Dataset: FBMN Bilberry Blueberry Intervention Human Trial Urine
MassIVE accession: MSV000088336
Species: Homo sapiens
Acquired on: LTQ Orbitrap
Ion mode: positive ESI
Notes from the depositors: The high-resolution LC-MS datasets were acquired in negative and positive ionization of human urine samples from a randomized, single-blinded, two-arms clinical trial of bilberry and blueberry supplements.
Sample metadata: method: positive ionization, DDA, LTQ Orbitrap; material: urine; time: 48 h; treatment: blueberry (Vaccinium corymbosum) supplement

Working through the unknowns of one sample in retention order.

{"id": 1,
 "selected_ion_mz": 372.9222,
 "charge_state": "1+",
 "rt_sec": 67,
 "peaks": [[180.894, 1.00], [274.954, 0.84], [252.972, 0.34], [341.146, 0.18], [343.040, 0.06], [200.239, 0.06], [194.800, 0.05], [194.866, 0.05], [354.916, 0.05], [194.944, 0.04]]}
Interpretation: Reads as inorganic or metal-containing ion. Confidence 0.65.

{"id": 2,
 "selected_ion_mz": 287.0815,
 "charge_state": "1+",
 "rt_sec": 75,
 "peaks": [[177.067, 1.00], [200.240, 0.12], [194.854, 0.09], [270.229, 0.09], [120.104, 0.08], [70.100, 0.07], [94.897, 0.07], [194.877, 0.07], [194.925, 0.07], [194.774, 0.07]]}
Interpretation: Ion formula probably C9H21O6P2+. A better scan would help confirm this. Confidence 0.69.
Candidates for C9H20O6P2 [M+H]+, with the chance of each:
- CCC1(COP(C)(=O)OC)COP(C)(=O)OC1: 29%
- other: 71%
Peak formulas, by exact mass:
- 177.067 = C7H14O3P+

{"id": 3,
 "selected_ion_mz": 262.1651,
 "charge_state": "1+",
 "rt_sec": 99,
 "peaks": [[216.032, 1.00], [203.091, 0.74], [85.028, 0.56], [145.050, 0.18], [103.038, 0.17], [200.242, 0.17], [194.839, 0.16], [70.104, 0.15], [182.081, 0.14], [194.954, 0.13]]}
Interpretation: Ion formula C12H24NO5+; adduct and structure open. A better scan would help confirm this. Much of the strong signal is not assigned to this ion.

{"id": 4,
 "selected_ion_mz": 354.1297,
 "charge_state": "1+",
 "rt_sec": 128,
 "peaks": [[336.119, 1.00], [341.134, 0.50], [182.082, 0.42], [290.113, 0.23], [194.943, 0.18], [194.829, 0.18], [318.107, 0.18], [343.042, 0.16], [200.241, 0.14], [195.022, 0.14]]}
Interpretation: Ion formula probably C15H20N3O7+. A better scan would help confirm this.

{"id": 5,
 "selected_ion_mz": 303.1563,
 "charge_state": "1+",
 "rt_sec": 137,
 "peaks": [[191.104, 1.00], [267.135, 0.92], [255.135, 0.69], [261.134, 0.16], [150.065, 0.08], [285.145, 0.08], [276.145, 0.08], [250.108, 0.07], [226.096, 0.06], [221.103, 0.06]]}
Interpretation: Likely formula C14H18N6O2 ([M+H]+, ion C14H19N6O2+). Confidence 0.89.
Candidates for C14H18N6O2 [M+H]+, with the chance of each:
- Nc1nc(NC2CC2)c2ncn(C=C3CC3(CO)CO)c2n1: 31%
- C=CCNc1nc(N)nc2c1ncn2C=C1CC1(CO)CO: 5%
- other: 64%
Peak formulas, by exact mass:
- 285.145 = C14H17N6O+
- 276.145 = C13H18N5O2+
- 267.135 = C14H15N6+
- 261.134 = C13H17N4O2+
- 255.135 = C13H15N6+
- 250.108 = C14H12N5+
- 221.103 = C10H13N4O2+
- 191.104 = C8H11N6+

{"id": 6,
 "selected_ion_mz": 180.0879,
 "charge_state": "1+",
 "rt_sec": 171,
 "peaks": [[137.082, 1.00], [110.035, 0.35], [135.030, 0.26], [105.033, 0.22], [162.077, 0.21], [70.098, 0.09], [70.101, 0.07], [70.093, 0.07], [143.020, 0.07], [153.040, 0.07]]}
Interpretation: [M+H]+ of C7H9N5O; best candidate, uncertain: CN(C)c1nc2nc[nH]c2c(=O)[nH]1. Confidence 0.61.
Candidates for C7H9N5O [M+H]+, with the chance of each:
- CN(C)c1nc2nc[nH]c2c(=O)[nH]1: 61%
- 6-(dimethylamino)-3,7-dihydropurin-2-one, CN(C)c1nc(=O)[nH]c2nc[nH]c12: 4%
- other: 35%
Peak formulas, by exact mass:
- 162.077 = C7H8N5+
- 137.082 = C6H9N4+
- 135.030 = C5H3N4O+
- 110.035 = C4H4N3O+

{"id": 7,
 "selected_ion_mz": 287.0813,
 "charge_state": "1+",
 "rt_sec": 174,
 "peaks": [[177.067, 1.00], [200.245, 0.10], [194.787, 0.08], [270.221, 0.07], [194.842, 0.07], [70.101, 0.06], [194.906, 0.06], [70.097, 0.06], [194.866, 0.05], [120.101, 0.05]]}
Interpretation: Ion formula probably C9H21O6P2+. A better scan would help confirm this. Confidence 0.72.
Candidates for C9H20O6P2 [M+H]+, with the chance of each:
- CCC1(COP(C)(=O)OC)COP(C)(=O)OC1: 24%
- other: 76%
Peak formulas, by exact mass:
- 177.067 = C7H14O3P+

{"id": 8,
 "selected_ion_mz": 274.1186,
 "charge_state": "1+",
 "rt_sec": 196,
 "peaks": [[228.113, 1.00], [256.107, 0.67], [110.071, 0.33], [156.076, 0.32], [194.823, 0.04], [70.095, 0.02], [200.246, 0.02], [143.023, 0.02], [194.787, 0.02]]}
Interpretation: [M+H]+ of C14H15N3O3; a weak lead is O=C(Cc1ccccc1)NC(Cc1cnc[nH]1)C(=O)O or something close to it. Likely class: Carboxylic acids and derivatives. Confidence 0.57.
Candidates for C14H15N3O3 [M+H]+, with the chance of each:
- O=C(Cc1ccccc1)NC(Cc1cnc[nH]1)C(=O)O: 15%
- other: 85%
Peak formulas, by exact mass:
- 256.107 = C14H14N3O2+
- 228.113 = C13H14N3O+
- 156.076 = C6H10N3O2+
- 110.071 = C5H8N3+
